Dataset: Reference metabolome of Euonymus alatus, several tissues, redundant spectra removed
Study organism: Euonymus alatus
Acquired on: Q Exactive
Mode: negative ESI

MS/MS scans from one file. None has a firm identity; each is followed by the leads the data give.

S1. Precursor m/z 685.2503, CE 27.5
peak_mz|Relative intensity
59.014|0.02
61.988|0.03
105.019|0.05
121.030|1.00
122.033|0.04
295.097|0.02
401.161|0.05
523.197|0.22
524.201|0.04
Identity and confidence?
Best ion formula, uncertain: C35H41O14-.
Peaks: 105.019 C3H5O4-; 121.030 C7H5O2-; 401.161 C22H25O7-; 523.197 C29H31O9- (C6H10O5 lost)

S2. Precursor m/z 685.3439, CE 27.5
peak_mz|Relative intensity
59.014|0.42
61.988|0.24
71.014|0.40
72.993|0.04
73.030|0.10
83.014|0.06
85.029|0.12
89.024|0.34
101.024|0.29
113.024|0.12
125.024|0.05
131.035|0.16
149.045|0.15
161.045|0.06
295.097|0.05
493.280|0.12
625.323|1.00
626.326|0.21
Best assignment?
Best ion formula, uncertain: C34H53O14-.
Peaks: 59.014 C2H3O2-; 71.014 C3H3O2-; 72.993 C2HO3-; 73.030 C3H5O2-; 83.014 C4H3O2-; 85.029 C4H5O2-; 89.024 C3H5O3-; 101.024 C4H5O3-; 113.024 C5H5O3-; 125.024 C6H5O3-; 131.035 C5H7O4-; 149.045 C5H9O5-; 161.045 C6H9O5-; 493.280 C27H41O8- (C7H12O6 lost); 625.323 C32H49O12- (C2H4O2 lost)

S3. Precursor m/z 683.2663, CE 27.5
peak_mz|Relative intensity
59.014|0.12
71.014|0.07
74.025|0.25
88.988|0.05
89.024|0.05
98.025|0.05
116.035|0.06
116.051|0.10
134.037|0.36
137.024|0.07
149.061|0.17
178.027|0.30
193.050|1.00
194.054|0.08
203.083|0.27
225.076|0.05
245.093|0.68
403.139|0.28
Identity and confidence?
Fragments with one fitting formula: 116.051 C8H6N-, 116.035 C4H6NO3-, 98.025 C4H4NO2-, 74.025 C2H4NO2-, 71.014 C3H3O2-, 59.014 C2H3O2-. Commonly read as 74.025 (glycinate), though other structures fit. No confident formula. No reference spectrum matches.
